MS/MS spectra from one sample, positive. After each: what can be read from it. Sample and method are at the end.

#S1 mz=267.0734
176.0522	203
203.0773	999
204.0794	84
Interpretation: Tentative composition C10H16N2NaO3S+. A better scan would help confirm this. Estimated probability 0.60. It comes off at 0.5 min.
Ranked candidates for C10H16N2O3S [M+Na]+: 0.22 Cyclo(L-Pro-OMet), C[S+]([O-])CCC1NC(=O)C2CCCN2C1=O; 0.78 none of these
Fragment ions: 176.0522 C10H10NS+; 203.0773 C9H12N2NaO2+

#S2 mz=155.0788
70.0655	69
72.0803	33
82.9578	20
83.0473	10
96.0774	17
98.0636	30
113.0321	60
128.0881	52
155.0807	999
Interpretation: Neutral losses: C3H6 to 113.0321. By mass alone: 72.0803 C4H10N+, 70.0655 C4H8N+. Possible markers: 70.0655 (proline immonium). It comes off at 0.5 min.

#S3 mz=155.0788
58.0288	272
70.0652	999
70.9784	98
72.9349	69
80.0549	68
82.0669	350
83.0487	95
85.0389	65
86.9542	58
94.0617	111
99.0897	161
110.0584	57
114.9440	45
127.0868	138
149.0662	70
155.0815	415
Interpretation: By mass alone: 99.0897 C5H11N2+, 85.0389 C3H5N2O+, 70.0652 C4H8N+, 58.0288 C2H4NO+. Possible markers: 70.0652 (proline immonium). It comes off at 0.5 min.

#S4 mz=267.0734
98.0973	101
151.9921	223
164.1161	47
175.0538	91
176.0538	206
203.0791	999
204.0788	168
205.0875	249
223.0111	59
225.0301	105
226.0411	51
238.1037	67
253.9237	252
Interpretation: Tentative composition C10H16N2NaO3S+. A better scan would help confirm this. Estimated probability 0.64. It comes off at 0.6 min.
Ranked candidates for C10H16N2O3S [M+Na]+: 0.22 Cyclo(L-Pro-OMet), C[S+]([O-])CCC1NC(=O)C2CCCN2C1=O; 0.78 none of these
Fragment ions: 98.0973 C6H12N+; 176.0538 C10H10NS+; 203.0791 C9H12N2NaO2+; 225.0301 C7H10N2NaO3S+

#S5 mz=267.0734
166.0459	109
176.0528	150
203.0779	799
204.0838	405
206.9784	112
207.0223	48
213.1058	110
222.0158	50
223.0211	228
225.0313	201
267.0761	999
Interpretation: Tentative composition C10H16N2NaO3S+. A better scan would help confirm this. Estimated probability 0.65. It comes off at 0.6 min.
Ranked candidates for C10H16N2O3S [M+Na]+: 0.26 Cyclo(L-Pro-OMet), C[S+]([O-])CCC1NC(=O)C2CCCN2C1=O; 0.74 none of these
Fragment ions: 166.0459 C6H9NNaO3+; 176.0528 C10H10NS+; 203.0779 C9H12N2NaO2+; 225.0313 C7H10N2NaO3S+; 267.0761 C10H16N2NaO3S+ (precursor)

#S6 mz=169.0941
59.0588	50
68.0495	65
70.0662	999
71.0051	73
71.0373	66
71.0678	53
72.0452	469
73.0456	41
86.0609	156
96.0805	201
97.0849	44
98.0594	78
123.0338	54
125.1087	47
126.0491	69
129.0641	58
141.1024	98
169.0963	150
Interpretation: By mass alone: 86.0609 C4H8NO+, 72.0452 C3H6NO+, 70.0662 C4H8N+. Possible markers: 70.0662 (proline immonium). It comes off at 0.6 min.

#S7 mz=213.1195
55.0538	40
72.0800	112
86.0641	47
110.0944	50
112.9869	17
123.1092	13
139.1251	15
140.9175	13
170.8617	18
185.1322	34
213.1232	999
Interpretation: By mass alone: 72.0800 C4H10N+, 55.0538 C4H7+. It comes off at 0.6 min.

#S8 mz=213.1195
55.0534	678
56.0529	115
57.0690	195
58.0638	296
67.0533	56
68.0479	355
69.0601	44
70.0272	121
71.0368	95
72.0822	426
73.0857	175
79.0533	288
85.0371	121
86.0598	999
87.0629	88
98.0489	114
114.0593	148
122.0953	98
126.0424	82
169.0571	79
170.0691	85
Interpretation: By mass alone: 86.0598 C4H8NO+, 58.0638 C3H8N+, 57.0690 C4H9+, 55.0534 C4H7+. It comes off at 0.6 min.

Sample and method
Organism or sample type: Antarctic bacteria
MS platform: Agilent QTOF
Sample metadata: medium: CGA; treatment: untreated control
Title: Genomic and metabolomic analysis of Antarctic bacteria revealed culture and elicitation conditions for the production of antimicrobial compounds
Keywords: Metabolome, Antarctic, Bacteria
Accession: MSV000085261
